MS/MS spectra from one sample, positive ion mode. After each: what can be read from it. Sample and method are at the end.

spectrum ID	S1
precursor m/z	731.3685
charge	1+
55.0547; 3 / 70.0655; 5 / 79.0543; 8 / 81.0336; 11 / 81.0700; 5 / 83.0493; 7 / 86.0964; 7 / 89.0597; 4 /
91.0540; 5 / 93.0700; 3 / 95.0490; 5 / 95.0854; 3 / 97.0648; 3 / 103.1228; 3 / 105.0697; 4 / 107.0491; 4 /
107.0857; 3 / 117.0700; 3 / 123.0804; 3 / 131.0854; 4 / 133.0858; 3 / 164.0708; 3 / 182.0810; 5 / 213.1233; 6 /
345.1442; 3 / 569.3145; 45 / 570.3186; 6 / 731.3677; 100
Precursor loses C6H10O5 to 569.3145. Small ions: 131.0854 C10H11+, 123.0804 C8H11O+, 117.0700 C9H9+, 107.0857 C8H11+, 107.0491 C7H7O+, 105.0697 C8H9+, 103.1228 C5H15N2+, 97.0648 C6H9O+, 95.0854 C7H11+, 95.0490 C6H7O+, 93.0700 C7H9+, 91.0540 C7H7+, 89.0597 C4H9O2+, 86.0964 C5H12N+, 83.0493 C5H7O+, 81.0700 C6H9+, 81.0336 C5H5O+, 79.0543 C6H7+, 70.0655 C4H8N+, 55.0547 C4H7+. Formula candidates: C45H51N2O7+ 0.12. tR 2.8 min.

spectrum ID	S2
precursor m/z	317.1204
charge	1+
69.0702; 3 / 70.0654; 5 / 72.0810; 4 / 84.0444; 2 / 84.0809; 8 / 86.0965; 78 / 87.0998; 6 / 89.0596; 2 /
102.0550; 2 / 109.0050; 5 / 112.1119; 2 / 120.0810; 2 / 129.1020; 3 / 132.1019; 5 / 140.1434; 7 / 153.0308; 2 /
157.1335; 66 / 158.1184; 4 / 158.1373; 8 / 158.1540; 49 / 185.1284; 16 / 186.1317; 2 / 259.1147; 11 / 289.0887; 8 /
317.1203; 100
Precursor loses C2H4 to 289.0887. Small ions: 132.1019 C6H14NO2+, 86.0965 C5H12N+, 84.0809 C5H10N+, 72.0810 C4H10N+, 70.0654 C4H8N+. tR 2.7 min.

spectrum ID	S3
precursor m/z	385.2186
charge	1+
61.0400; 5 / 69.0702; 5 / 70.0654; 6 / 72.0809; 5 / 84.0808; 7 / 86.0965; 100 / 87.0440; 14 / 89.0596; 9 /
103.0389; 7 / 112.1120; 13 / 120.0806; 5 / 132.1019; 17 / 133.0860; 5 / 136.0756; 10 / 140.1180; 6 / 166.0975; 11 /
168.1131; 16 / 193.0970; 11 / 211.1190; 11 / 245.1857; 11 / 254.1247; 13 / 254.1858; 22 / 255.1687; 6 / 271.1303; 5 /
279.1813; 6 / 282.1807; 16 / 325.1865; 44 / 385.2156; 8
Tentative composition C16H29N6O5+. Confidence 0.50. tR 2.8 min.
Peak assignments: m/z 385.2156 precursor; m/z 325.1865 C15H25N4O4+ (CH4N2O lost); m/z 282.1807 C14H24N3O3+; m/z 279.1813 C14H23N4O2+; m/z 271.1303 C13H15N6O+; m/z 254.1858 C13H24N3O2+; m/z 254.1247 C10H16N5O3+; m/z 245.1857 C12H25N2O3+; m/z 211.1190 C9H15N4O2+; m/z 193.0970 C10H13N2O2+; m/z 168.1131 C8H14N3O+; m/z 166.0975 C8H12N3O+; m/z 140.1180 C7H14N3+; m/z 136.0756 C8H10NO+; m/z 132.1019 C6H14NO2+; m/z 120.0806 C8H10N+; m/z 112.1120 C7H14N+; m/z 103.0389 C4H7O3+; m/z 89.0596 C4H9O2+; m/z 87.0440 C4H7O2+; m/z 86.0965 C5H12N+; m/z 84.0808 C5H10N+; m/z 72.0809 C4H10N+; m/z 70.0654 C4H8N+; m/z 69.0702 C5H9+

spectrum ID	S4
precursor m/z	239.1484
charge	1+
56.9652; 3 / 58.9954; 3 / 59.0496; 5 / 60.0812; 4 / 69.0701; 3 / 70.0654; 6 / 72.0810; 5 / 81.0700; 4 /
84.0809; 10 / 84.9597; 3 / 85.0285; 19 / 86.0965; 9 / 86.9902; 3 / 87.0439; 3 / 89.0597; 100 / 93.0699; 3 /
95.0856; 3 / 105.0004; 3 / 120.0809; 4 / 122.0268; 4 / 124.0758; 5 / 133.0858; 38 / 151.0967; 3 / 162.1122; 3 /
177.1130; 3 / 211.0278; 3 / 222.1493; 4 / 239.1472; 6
[M+H]+ of C10H22O6; a weak lead is pentaethylene glycol, OCCOCCOCCOCCOCCO or something close to it. Confidence 0.58. tR 2.8 min.
Candidates for C10H22O6 [M+H]+, with the chance of each: pentaethylene glycol, OCCOCCOCCOCCOCCO 43%; other 57%
Peak assignments: m/z 239.1472 precursor; m/z 89.0597 C4H9O2+; m/z 85.0285 C4H5O2+; m/z 59.0496 C3H7O+

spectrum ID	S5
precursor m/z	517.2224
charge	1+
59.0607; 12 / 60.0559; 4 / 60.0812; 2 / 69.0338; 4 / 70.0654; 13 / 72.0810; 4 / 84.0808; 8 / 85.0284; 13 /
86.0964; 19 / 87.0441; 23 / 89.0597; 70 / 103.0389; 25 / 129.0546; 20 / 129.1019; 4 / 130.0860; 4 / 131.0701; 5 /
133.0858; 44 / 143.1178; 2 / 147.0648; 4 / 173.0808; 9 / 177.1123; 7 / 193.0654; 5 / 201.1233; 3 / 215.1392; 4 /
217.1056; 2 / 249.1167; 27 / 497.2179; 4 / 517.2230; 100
Small ions: 131.0701 C6H11O3+, 129.0546 C6H9O3+, 103.0389 C4H7O3+, 89.0597 C4H9O2+, 87.0441 C4H7O2+, 86.0964 C5H12N+, 85.0284 C4H5O2+, 84.0808 C5H10N+, 72.0810 C4H10N+, 70.0654 C4H8N+, 69.0338 C4H5O+, 59.0607 C2H7N2+. Formula candidates: C24H33N6O5S+ 0.09. tR 2.7 min.

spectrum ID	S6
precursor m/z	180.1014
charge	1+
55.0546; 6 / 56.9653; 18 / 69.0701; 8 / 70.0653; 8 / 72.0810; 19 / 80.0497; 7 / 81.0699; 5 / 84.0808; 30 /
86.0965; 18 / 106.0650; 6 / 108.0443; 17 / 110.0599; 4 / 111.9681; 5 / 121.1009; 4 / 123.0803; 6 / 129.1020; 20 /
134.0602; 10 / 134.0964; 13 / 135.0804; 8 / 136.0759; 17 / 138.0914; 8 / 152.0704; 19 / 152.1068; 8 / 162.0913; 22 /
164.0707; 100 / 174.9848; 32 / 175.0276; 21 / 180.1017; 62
Likely formula C10H13NO2 ([M+H]+, ion C10H14NO2+). Confidence 0.77. tR 2.7 min.
Peak assignments: m/z 180.1017 precursor; m/z 164.0707 C9H10NO2+ (CH4 lost); m/z 162.0913 C10H12NO+ (H2O lost); m/z 152.1068 C9H14NO+ (CO lost); m/z 152.0704 C8H10NO2+ (C2H4 lost); m/z 138.0914 C8H12NO+ (C2H2O lost); m/z 136.0759 C8H10NO+ (C2H4O lost); m/z 135.0804 C9H11O+ (CH3NO lost); m/z 134.0964 C9H12N+ (CH2O2 lost); m/z 134.0602 C8H8NO+ (C2H6O lost); m/z 123.0803 C8H11O+ (C2H3NO lost); m/z 121.1009 C9H13+ (CHNO2 lost); m/z 110.0599 C6H8NO+ (C4H6O lost); m/z 108.0443 C6H6NO+ (C4H8O lost); m/z 106.0650 C7H8N+ (C3H6O2 lost); m/z 84.0808 C5H10N+ (C5H4O2 lost); m/z 81.0699 C6H9+ (C4H5NO2 lost); m/z 80.0497 C5H6N+; m/z 72.0810 C4H10N+; m/z 70.0653 C4H8N+; m/z 69.0701 C5H9+; m/z 55.0546 C4H7+

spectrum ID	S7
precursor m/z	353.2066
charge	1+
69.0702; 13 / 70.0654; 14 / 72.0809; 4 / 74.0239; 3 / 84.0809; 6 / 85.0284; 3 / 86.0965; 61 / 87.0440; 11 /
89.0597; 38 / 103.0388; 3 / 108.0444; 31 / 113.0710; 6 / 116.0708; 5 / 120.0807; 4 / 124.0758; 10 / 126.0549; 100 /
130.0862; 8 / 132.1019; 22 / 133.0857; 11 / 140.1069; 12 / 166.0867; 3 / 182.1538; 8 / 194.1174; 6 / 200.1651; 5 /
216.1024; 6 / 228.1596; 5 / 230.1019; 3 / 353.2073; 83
Formula candidates: C18H29N2O5+ 0.72. Assuming C18H29N2O5+: main product ions: 228.1596 C12H22NO3+, 200.1651 C11H22NO2+, 194.1174 C11H16NO2+, 182.1538 C11H20NO+, 140.1069 C8H14NO+, 132.1019 C6H14NO2+, 130.0862 C6H12NO2+, 126.0549 C6H8NO2+, 124.0758 C7H10NO+, 120.0807 C8H10N+, 116.0708 C5H10NO2+, 113.0710 C5H9N2O+, 108.0444 C6H6NO+, 87.0440 C4H7O2+, 86.0965 C5H12N+, 84.0809 C5H10N+, 70.0654 C4H8N+, 69.0702 C5H9+. tR 2.8 min.

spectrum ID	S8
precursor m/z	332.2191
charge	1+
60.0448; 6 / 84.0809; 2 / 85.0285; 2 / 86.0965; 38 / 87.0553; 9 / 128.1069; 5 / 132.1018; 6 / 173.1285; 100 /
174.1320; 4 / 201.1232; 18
[M+H]+ of C15H29N3O5; a weak lead is Ser-Ile-Leu, CCC(C)C(NC(=O)C(N)CO)C(=O)NC(CC(C)C)C(=O)O or something close to it. Confidence 0.51. tR 2.7 min.
Candidates for C15H29N3O5 [M+H]+, with the chance of each: Ser-Ile-Ile, CCC(C)C(NC(=O)C(NC(=O)C(N)CO)C(C)CC)C(=O)O 16%; Ser-Ile-Leu, CCC(C)C(NC(=O)C(N)CO)C(=O)NC(CC(C)C)C(=O)O 10%; Ser-Leu-Leu, CC(C)CC(NC(=O)C(CC(C)C)NC(=O)C(N)CO)C(=O)O 4%; Ser-Leu-Ile, CCC(C)C(NC(=O)C(CC(C)C)NC(=O)C(N)CO)C(=O)O 4%; other 66%
Peak assignments: m/z 201.1232 C9H17N2O3+; m/z 173.1285 C8H17N2O2+; m/z 132.1018 C6H14NO2+; m/z 128.1069 C7H14NO+; m/z 87.0553 C3H7N2O+; m/z 86.0965 C5H12N+; m/z 60.0448 C2H6NO+

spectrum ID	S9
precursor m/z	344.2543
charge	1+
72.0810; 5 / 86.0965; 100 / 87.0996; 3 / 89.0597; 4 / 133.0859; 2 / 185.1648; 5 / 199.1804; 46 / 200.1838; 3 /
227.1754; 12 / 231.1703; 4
[M+H]+ of C17H33N3O4; a weak lead is Leu-Ile-Val, CCC(C)C(NC(=O)C(N)CC(C)C)C(=O)NC(C(=O)O)C(C)C or something close to it. Confidence 0.52. tR 2.9 min.
Candidates for C17H33N3O4 [M+H]+, with the chance of each: Ile-Ile-Val, CCC(C)C(N)C(=O)NC(C(=O)NC(C(=O)O)C(C)C)C(C)CC 18%; Leu-Ile-Val, CCC(C)C(NC(=O)C(N)CC(C)C)C(=O)NC(C(=O)O)C(C)C 7%; Ile-Leu-Val, CCC(C)C(N)C(=O)NC(CC(C)C)C(=O)NC(C(=O)O)C(C)C 7%; Leu-Leu-Val, CC(C)CC(N)C(=O)NC(CC(C)C)C(=O)NC(C(=O)O)C(C)C 5%; other 63%
Peak assignments: m/z 227.1754 C12H23N2O2+; m/z 199.1804 C11H23N2O+; m/z 185.1648 C10H21N2O+; m/z 86.0965 C5H12N+; m/z 72.0810 C4H10N+

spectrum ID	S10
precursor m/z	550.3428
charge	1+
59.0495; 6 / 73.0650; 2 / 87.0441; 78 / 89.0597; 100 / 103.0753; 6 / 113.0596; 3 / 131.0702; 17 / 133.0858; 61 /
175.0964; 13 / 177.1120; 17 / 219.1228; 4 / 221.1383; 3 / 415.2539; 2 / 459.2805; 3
Likely formula C23H48O13 ([M+NH4]+, ion C23H52NO13+). Confidence 0.88. tR 2.9 min.
Peak assignments: m/z 177.1120 C8H17O4+; m/z 175.0964 C8H15O4+; m/z 131.0702 C6H11O3+; m/z 103.0753 C5H11O2+; m/z 89.0597 C4H9O2+; m/z 87.0441 C4H7O2+; m/z 59.0495 C3H7O+

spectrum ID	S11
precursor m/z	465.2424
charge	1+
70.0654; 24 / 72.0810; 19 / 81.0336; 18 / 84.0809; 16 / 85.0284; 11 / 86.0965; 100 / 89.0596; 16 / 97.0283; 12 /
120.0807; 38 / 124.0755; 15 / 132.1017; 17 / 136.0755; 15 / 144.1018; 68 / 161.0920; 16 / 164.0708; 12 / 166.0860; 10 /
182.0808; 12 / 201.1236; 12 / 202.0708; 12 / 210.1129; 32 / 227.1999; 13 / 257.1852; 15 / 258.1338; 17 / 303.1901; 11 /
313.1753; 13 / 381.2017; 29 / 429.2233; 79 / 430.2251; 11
Precursor loses C6H10O5 to 303.1901. Small ions: 161.0920 C6H13N2O3+, 144.1018 C7H14NO2+, 136.0755 C8H10NO+, 132.1017 C6H14NO2+, 124.0755 C7H10NO+, 120.0807 C8H10N+, 97.0283 C5H5O2+, 89.0596 C4H9O2+, 86.0965 C5H12N+, 85.0284 C4H5O2+, 84.0809 C5H10N+, 81.0336 C5H5O+, 72.0810 C4H10N+, 70.0654 C4H8N+. Formula candidates: C20H37N2O10+ 0.14. tR 2.9 min.

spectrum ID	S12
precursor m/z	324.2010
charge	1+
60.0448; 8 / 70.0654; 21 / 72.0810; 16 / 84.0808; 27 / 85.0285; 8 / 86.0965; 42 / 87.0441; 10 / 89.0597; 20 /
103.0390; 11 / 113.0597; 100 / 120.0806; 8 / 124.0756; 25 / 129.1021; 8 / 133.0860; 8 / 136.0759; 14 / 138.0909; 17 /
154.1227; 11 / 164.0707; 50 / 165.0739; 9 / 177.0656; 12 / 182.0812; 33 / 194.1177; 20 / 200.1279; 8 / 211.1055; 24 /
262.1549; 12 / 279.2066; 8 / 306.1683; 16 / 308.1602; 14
Tentative composition C14H30NO7+. This spectrum alone may not be enough to confirm it. Confidence 0.62. tR 2.7 min.
Peak assignments: m/z 194.1177 C11H16NO2+; m/z 164.0707 C9H10NO2+; m/z 154.1227 C9H16NO+; m/z 113.0597 C6H9O2+; m/z 103.0390 C4H7O3+; m/z 89.0597 C4H9O2+; m/z 87.0441 C4H7O2+; m/z 85.0285 C4H5O2+

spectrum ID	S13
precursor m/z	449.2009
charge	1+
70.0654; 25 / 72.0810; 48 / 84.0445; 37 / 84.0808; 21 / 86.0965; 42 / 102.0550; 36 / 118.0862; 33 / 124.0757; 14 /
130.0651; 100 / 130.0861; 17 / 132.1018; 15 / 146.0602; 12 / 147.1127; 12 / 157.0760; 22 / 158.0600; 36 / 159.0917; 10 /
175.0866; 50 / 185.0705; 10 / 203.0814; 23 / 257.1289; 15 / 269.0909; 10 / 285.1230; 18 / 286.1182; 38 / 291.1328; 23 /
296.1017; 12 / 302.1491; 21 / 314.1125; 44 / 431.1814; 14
Likely formula C21H28N4O7 ([M+H]+, ion C21H29N4O7+). Confidence 0.79. tR 2.8 min.
Peak assignments: m/z 314.1125 C16H16N3O4+; m/z 302.1491 C16H20N3O3+; m/z 291.1328 C15H19N2O4+; m/z 286.1182 C15H16N3O3+; m/z 285.1230 C16H17N2O3+; m/z 269.0909 C15H13N2O3+; m/z 257.1289 C15H17N2O2+; m/z 203.0814 C11H11N2O2+; m/z 185.0705 C11H9N2O+; m/z 175.0866 C10H11N2O+; m/z 159.0917 C10H11N2+; m/z 158.0600 C10H8NO+; m/z 157.0760 C10H9N2+; m/z 147.1127 C6H15N2O2+; m/z 146.0602 C9H8NO+; m/z 132.1018 C6H14NO2+; m/z 130.0861 C6H12NO2+; m/z 130.0651 C9H8N+; m/z 124.0757 C7H10NO+; m/z 118.0862 C5H12NO2+; m/z 102.0550 C4H8NO2+; m/z 86.0965 C5H12N+; m/z 84.0808 C5H10N+; m/z 84.0445 C4H6NO+; m/z 72.0810 C4H10N+; m/z 70.0654 C4H8N+

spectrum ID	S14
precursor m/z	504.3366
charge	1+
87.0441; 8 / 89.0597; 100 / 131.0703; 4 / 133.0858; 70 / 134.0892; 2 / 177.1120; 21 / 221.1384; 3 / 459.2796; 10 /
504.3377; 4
[M+NH4]+ of C22H46O11; best candidate, uncertain: CCOCCOCCOCCOCCOCCOCCOCCOCCOCCOCCO. Confidence 0.64. tR 2.7 min.
Candidates for C22H46O11 [M+NH4]+, with the chance of each: CCOCCOCCOCCOCCOCCOCCOCCOCCOCCOCCO 64%; OCCOCCOCCOCCOCCCCOCCOCCOCCOCCOCCO 3%; other 33%
Peak assignments: m/z 504.3377 precursor; m/z 459.2796 C20H43O11+ (C2H7N lost); m/z 177.1120 C8H17O4+; m/z 89.0597 C4H9O2+; m/z 87.0441 C4H7O2+

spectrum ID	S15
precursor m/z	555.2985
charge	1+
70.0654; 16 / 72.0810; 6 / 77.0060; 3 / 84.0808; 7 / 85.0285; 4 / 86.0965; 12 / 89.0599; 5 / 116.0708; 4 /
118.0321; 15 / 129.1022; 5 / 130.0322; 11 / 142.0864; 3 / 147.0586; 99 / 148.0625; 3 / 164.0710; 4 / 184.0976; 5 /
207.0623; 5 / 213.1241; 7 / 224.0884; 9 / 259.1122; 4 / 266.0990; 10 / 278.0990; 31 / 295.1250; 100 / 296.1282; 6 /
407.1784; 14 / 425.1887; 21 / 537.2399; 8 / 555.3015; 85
Small ions: 129.1022 C6H13N2O+, 86.0965 C5H12N+, 84.0808 C5H10N+, 72.0810 C4H10N+, 70.0654 C4H8N+. tR 2.8 min.

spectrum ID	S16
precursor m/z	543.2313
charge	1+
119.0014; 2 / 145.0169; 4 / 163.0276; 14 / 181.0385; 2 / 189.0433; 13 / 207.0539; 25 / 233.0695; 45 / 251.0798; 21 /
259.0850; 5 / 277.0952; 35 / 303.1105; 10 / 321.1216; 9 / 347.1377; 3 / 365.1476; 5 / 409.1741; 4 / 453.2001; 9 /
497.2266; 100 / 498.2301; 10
Tentative composition C26H36N2NaO9+. Another ion of the same compound would help confirm this. Confidence 0.70. tR 2.7 min.
Peak assignments: m/z 497.2266 C25H34N2NaO7+ (CH2O2 lost); m/z 365.1476 C19H22N2NaO4+; m/z 321.1216 C17H18N2NaO3+; m/z 303.1105 C17H16N2NaO2+; m/z 277.0952 C15H14N2NaO2+; m/z 259.0850 C15H12N2NaO+; m/z 251.0798 C13H12N2NaO2+; m/z 233.0695 C13H10N2NaO+

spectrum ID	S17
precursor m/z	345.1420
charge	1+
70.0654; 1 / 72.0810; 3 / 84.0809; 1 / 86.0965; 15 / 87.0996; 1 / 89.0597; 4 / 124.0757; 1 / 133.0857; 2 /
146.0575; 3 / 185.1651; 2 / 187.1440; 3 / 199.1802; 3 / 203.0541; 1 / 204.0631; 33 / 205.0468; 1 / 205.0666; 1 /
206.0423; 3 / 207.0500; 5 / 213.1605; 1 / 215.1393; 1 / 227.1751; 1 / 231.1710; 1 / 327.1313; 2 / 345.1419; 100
Small ions: 89.0597 C4H9O2+, 86.0965 C5H12N+, 72.0810 C4H10N+. Formula candidates: C16H22N2NaO5+ 0.43. tR 2.8 min.

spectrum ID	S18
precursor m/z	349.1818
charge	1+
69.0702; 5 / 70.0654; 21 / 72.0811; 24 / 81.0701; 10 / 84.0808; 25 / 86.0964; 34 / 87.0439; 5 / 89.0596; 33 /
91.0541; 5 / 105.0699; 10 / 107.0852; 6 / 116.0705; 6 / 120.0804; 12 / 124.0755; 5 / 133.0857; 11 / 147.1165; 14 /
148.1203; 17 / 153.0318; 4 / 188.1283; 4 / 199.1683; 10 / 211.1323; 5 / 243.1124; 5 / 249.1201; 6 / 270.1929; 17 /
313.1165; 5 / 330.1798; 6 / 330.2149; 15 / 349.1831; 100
Small ions: 147.1165 C11H15+, 120.0804 C8H10N+, 116.0705 C5H10NO2+, 107.0852 C8H11+, 105.0699 C8H9+, 91.0541 C7H7+, 89.0596 C4H9O2+, 87.0439 C4H7O2+, 86.0964 C5H12N+, 84.0808 C5H10N+, 81.0701 C6H9+, 72.0811 C4H10N+, 70.0654 C4H8N+, 69.0702 C5H9+. tR 2.7 min.

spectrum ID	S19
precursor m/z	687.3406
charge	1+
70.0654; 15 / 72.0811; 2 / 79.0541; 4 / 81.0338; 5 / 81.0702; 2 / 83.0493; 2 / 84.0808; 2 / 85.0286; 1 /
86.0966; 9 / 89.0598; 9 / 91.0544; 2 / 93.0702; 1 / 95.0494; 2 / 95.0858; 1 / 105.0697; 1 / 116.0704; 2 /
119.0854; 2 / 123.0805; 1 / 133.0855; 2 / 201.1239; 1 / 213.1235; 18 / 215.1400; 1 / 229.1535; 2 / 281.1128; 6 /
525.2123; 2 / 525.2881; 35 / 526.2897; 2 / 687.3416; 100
Precursor loses C6H10O5 to 525.2881. Small ions: 116.0704 C5H10NO2+, 89.0598 C4H9O2+, 86.0966 C5H12N+, 84.0808 C5H10N+, 83.0493 C5H7O+, 81.0702 C6H9+, 81.0338 C5H5O+, 79.0541 C6H7+, 70.0654 C4H8N+. tR 2.7 min.

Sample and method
Sample origin: Homo sapiens
MS platform: Q Exactive
Study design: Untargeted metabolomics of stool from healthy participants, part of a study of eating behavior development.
Material: stool
Clinical group: healthy
Method: C18 RP-UHPLC, Q Exactive, positive mode
Extract: ethanol-water (9:1)
Title: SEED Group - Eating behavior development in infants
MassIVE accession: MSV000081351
